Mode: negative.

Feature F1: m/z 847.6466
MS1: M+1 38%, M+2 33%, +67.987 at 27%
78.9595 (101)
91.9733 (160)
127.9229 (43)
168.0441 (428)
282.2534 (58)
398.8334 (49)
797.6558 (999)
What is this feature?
Tentatively the lipid SM 42:2;O2 (C47H93N2O6P, [M+Cl]-). A better scan would help confirm this. Elutes at 14.8 min. CE 27.5.

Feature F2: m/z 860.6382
78.9592 (143) O3P-
168.0442 (394) C4H11NO4P-
169.0477 (95)
170.0489 (61)
281.2487 (159) C18H33O2-
283.2646 (220) C18H35O2-
309.2802 (573) C20H37O2-
798.6545 (78)
799.6628 (133)
800.6649 (999)
Best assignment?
Tentative composition C47H91NO10P-. The spectrum may be mixed. Elutes at 14.8 min. CE 27.5.

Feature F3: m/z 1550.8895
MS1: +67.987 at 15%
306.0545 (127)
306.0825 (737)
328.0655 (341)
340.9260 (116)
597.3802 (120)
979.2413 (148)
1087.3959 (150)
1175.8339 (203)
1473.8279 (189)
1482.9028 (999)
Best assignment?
[M-H+HCOONa]- of C73H133N3O27; a weak lead is CCCCCCCCCCCCCC=CC(O)C(COC1OC(CO)C(OC2OC(CO)C(OC3OC(CO)C(O)C(O)C3NC(C)=O)C(OC3(C(=O)O)CC(O)C(NC(=O)CO)C(C(O)C(O)CO)O3)C2O)C(O)C1O)NC(=O)CCCCCCCCCCCCCCCCCCCCCCC or something close to it. Another ion of the same compound would help confirm this. Elutes at 14.8 min. CE 27.5.

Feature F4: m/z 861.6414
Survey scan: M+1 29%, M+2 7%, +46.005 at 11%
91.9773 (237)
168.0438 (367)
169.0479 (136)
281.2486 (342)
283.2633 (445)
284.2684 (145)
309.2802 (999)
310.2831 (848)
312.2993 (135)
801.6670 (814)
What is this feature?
Likely the lipid PC 38:1 (C46H90NO8P, [M+HCOO]-). What was isolated is the M+1 isotope of that ion. Elutes at 14.9 min. CE 27.5.

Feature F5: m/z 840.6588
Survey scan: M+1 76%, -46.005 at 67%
59.0136 (507) C2H3O2-
71.0139 (620) C3H3O2-
89.0249 (855) C3H5O3-
91.9732 (329)
91.9786 (277)
101.0255 (591) C4H5O3-
113.0262 (259)
119.0361 (526) C4H7O4-
632.5943 (999)
794.6527 (177) C47H88NO8- loss of CH2O2
Identity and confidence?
Tentative composition C48H90NO10-. Elutes at 14.9 min. CE 27.5.

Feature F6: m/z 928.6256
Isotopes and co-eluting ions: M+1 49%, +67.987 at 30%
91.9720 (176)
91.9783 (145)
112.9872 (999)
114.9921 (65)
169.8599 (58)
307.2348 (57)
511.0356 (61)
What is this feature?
Tentative composition C48H92NNaO12P-. Another ion of the same compound would help confirm this. Elutes at 14.9 min. CE 27.5.

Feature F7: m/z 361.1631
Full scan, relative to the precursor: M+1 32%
71.0142 (129) C3H3O2-
91.9727 (256)
91.9788 (181)
220.1482 (166)
221.1553 (728) C14H21O2-
236.1056 (999)
261.3000 (80)
279.7918 (98)
293.1774 (349) C17H25O4- loss of CHNaO2
339.3073 (83)
Best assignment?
Ion C18H26NaO6-, likely [M-H+HCOONa]- of C17H26O4; structure open. Another ion of the same compound would help confirm this. Elutes at 14.9 min. CE 27.5.

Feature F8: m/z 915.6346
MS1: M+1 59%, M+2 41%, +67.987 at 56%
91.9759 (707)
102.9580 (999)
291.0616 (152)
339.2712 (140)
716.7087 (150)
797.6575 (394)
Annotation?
Tentative composition C48H94ClN2NaO8P-. Another ion of the same compound would help confirm this. Elutes at 14.9 min. CE 27.5.

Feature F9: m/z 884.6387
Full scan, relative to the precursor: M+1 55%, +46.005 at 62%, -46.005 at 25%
89.0252 (257) C3H5O3-
91.9756 (600)
295.8477 (131)
305.2486 (999) C20H33O2-
311.2950 (278) C20H39O2-
333.2790 (234) C22H37O2-
376.7456 (146)
Annotation?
Tentative composition C49H91NO10P-. Likely class: Glycerophospholipids. Elutes at 15.0 min. CE 27.5.

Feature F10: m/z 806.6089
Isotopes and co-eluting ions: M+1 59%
91.9774 (361)
133.8977 (118)
234.7307 (130)
269.0741 (132)
276.2383 (112)
277.9138 (105)
303.2333 (999) C20H31O2-
357.2803 (397) C24H37O2-
407.9935 (116)
643.2914 (139)
What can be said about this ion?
Ion C47H85NO7P-, likely [M-H]- of C47H86NO7P; structure open. A better scan would help confirm this. Elutes at 15.0 min. CE 27.5.

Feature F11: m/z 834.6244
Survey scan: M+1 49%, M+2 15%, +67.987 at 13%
168.0441 (41) C4H11NO4P-
283.2644 (999) C18H35O2-
774.6303 (78)
Annotation?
Likely the lipid PC 36:0 (C44H88NO8P, [M+HCOO]-). Elutes at 15.0 min. CE 27.5.

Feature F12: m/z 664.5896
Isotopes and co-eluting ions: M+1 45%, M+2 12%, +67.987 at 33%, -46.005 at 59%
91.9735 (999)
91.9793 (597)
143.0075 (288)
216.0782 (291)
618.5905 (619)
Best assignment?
Tentative composition C41H78NO5-. Some main peaks are unassigned, so the spectrum may be mixed. Elutes at 15.0 min. CE 27.5.

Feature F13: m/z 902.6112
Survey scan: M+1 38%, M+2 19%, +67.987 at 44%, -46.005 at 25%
88.9891 (86) C2HO4-
89.0253 (93) C3H5O3-
91.9730 (306)
107.0119 (82) C4H4NaO2-
112.9871 (999)
115.9653 (81)
162.1693 (91)
285.3039 (88)
429.0685 (102)
798.6561 (130) C46H88NO9-
Best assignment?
Tentative composition C46H90NNaO12P-. Another ion of the same compound would help confirm this. Elutes at 15.0 min. CE 27.5.

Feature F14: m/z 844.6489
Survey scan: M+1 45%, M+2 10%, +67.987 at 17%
89.0252 (110) C3H5O3-
91.9716 (123)
91.9778 (248)
101.0254 (94) C4H5O3-
218.7657 (80)
279.2334 (999) C18H31O2-
310.1769 (77)
382.7186 (83)
784.6379 (309)
788.9301 (80)
Which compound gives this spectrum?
Tentatively the lipid PC O-38:2 (C46H90NO7P, [M+HCOO]-). Elutes at 15.0 min. CE 27.5.

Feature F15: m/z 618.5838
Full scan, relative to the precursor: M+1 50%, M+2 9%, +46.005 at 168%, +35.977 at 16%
82.8922 (176)
91.9774 (440)
195.7981 (212)
196.7778 (214)
235.2083 (295) C16H27O-
254.2245 (215)
362.3427 (758) C24H44NO-
390.3739 (999) C26H48NO-
588.5731 (386) C39H74NO2- loss of CH2O
618.5836 (844) C40H76NO3- precursor
What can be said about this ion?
Likely the lipid Cer 40:2;O2 (C40H77NO3, [M-H]-). Elutes at 15.0 min. CE 27.5.

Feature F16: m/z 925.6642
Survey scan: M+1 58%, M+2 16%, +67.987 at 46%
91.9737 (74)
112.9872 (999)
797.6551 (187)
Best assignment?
Tentative composition C49H95N2NaO10P-. Another ion of the same compound would help confirm this. Elutes at 15.1 min. CE 27.5.

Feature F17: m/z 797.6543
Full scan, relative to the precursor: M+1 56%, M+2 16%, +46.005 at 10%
78.9595 (336) O3P-
91.9766 (125)
168.0442 (950) C4H11NO4P-
797.6559 (999) C46H90N2O6P- precursor
Which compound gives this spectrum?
Likely the lipid SM 41:2;O2 (C46H91N2O6P, [M-H]-). Elutes at 15.1 min. CE 27.5.

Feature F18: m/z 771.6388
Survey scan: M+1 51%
78.9594 (276) O3P-
91.9739 (49)
168.0442 (939) C4H11NO4P-
771.6389 (999) C44H88N2O6P- precursor
Annotation?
Ion C44H88N2O6P-, likely [M-H]- of C44H89N2O6P; structure open. Likely class: Sphingolipids. Elutes at 15.1 min. CE 27.5.

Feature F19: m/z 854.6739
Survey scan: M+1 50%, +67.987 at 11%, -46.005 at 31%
71.0141 (348) C3H3O2-
89.0253 (999) C3H5O3-
91.9743 (466)
101.0256 (672) C4H5O3-
113.0262 (230) C5H5O3-
119.0363 (404) C4H7O4-
303.2336 (236) C20H31O2-
390.3714 (168)
646.6159 (916) C42H80NO3-
790.0770 (131)
Which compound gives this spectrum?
Tentative composition C49H92NO10-. Another ion of the same compound would help confirm this. Elutes at 15.1 min. CE 27.5.

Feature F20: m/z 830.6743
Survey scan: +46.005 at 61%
59.0137 (546) C2H3O2-
71.0140 (385) C3H3O2-
89.0251 (819) C3H5O3-
91.9726 (172)
91.9787 (146)
101.0256 (480) C4H5O3-
113.0260 (233) C5H5O3-
119.0364 (453) C4H7O4-
279.2325 (500) C18H31O2-
424.3799 (999) C26H50NO3-
Identity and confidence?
Likely the lipid HexCer 41:0;O4 (C47H93NO10, [M-H]-). Elutes at 15.1 min. CE 27.5.

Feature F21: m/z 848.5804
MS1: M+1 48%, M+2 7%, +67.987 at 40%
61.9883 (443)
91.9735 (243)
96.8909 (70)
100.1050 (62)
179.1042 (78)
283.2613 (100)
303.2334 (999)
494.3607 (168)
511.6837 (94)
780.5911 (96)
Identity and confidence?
Tentative composition C46H84NNaO9P-. Another ion of the same compound would help confirm this. Elutes at 15.2 min. CE 27.5.

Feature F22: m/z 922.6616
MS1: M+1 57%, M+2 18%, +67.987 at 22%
68.9957 (45) CF3-
91.9768 (80)
112.9869 (999) C2F3O2-
Which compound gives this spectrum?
Likely the lipid HexCer 42:2;O2 (C48H91NO8, [M+CF3COO]-). Another ion of the same compound would help confirm this. Elutes at 15.3 min. CE 27.5.

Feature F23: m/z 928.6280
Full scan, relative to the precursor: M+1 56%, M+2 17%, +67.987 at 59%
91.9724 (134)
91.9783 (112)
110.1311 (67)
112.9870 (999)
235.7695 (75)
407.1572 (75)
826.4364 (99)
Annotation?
Tentative composition C48H92NNaO12P-. Another ion of the same compound would help confirm this. Elutes at 15.3 min. CE 27.5.

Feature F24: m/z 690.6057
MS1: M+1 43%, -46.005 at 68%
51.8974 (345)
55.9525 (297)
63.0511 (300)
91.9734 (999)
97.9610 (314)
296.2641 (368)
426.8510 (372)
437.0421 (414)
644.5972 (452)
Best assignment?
Composition C43H80NO5-; not identified further. Another ion of the same compound would help confirm this. Some main peaks are unassigned, so the spectrum may be mixed. Elutes at 15.3 min. CE 27.5.

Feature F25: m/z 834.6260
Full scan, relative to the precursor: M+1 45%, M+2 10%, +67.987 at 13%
91.9736 (375)
152.0449 (53)
179.8966 (54)
183.9768 (73)
188.8992 (54)
283.2647 (999) C18H35O2-
410.2841 (68)
548.4225 (62)
584.9445 (55)
774.6253 (75)
Which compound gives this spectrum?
Tentatively the lipid PC 36:0 (C44H88NO8P, [M+HCOO]-). A better scan would help confirm this. Elutes at 15.4 min. CE 27.5.

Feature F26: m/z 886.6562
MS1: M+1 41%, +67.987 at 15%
91.9718 (260)
91.9769 (403)
102.9579 (254)
238.1517 (267)
281.2487 (342) C18H33O2-
283.2637 (614) C18H35O2-
307.2646 (344) C20H35O2-
335.2953 (999) C22H39O2-
602.7795 (269)
728.4247 (272)
Annotation?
Ion C49H93NO10P-, likely [M+HCOO]- of C48H92NO8P; structure open. Elutes at 15.4 min. CE 27.5.

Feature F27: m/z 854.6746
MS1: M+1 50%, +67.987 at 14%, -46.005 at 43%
71.0139 (585) C3H3O2-
89.0249 (999) C3H5O3-
91.9770 (692)
101.0253 (627) C4H5O3-
113.0258 (406) C5H5O3-
119.0363 (488) C4H7O4-
128.8416 (216)
303.2340 (224) C20H31O2-
406.1078 (198)
646.6120 (833) C42H80NO3-
What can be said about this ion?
Tentative composition C49H92NO10-. A better scan would help confirm this. Elutes at 15.5 min. CE 27.5.

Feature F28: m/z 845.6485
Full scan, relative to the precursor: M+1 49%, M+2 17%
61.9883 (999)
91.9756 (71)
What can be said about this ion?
Tentative composition C47H91NO9P-. What was isolated is the M+1 isotope of that ion. Elutes at 15.5 min. CE 27.5.

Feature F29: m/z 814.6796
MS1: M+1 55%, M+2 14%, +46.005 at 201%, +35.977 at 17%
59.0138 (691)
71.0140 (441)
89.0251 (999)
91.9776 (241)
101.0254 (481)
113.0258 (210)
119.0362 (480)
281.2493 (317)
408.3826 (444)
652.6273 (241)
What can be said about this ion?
Precursor loses C6H10O5 to 652.6273. By mass alone: 113.0258 C5H5O3-, 89.0251 C3H5O3-, 71.0140 C3H3O2-, 59.0138 C2H3O2-. Formula: undetermined. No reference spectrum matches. Elutes at 15.5 min. CE 27.5.

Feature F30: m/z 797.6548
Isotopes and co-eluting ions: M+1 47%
55.9577 (50)
78.9595 (256) O3P-
91.9742 (233)
168.0441 (999) C4H11NO4P-
172.9437 (59)
326.0869 (76)
478.3951 (77)
797.6566 (965) C46H90N2O6P- precursor
Identity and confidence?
Likely the lipid SM 41:2;O2 (C46H91N2O6P, [M-H]-). Elutes at 15.5 min. CE 27.5.

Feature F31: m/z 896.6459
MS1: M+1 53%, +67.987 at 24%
91.9750 (541)
112.9874 (999) C4HO4-
113.0214 (102)
118.8546 (95)
172.8168 (123)
305.2478 (184)
Best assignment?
Likely the lipid HexCer 40:1;O2 (C46H89NO8, [M+CF3COO]-). Another ion of the same compound would help confirm this. Elutes at 15.5 min. CE 27.5.

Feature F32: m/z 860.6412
71.0139 (76) C3H3O2-
78.9594 (113) O3P-
89.0250 (120) C3H5O3-
91.9771 (113)
168.0441 (499) C4H11NO4P-
281.2488 (511) C18H33O2-
283.2635 (89) C18H35O2-
309.2796 (257) C20H37O2-
311.2948 (151) C20H39O2-
800.6729 (999)
Identity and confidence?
Composition C47H91NO10P-; not identified further. Likely class: Glycerophospholipids. The spectrum may be mixed. Elutes at 15.6 min. CE 27.5.

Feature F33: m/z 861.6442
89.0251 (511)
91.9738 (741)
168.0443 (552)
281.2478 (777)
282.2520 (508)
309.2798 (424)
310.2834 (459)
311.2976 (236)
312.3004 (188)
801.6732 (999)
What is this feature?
Composition C47H91NO10P-; not identified further. What was isolated is the M+1 isotope of that ion. The spectrum may be mixed. Elutes at 15.6 min. CE 27.5.

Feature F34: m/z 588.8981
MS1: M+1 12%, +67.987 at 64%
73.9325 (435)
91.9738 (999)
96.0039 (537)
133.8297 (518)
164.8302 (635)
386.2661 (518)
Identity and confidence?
Likely inorganic or metal-containing ion. Elutes at 15.7 min. CE 27.5.

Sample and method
Sample origin: Mus musculus
Acquired on: Thermo Q Exactive Orbitrap
This injection: material: blood plasma; medium: linoleic acid-enriched diet; treatment: vehicle; diet: LA; sample source: Plasma; chromatography: Reversed phase; Thermo Acclaim C30 (150 x 2.1mm,3um)
Title: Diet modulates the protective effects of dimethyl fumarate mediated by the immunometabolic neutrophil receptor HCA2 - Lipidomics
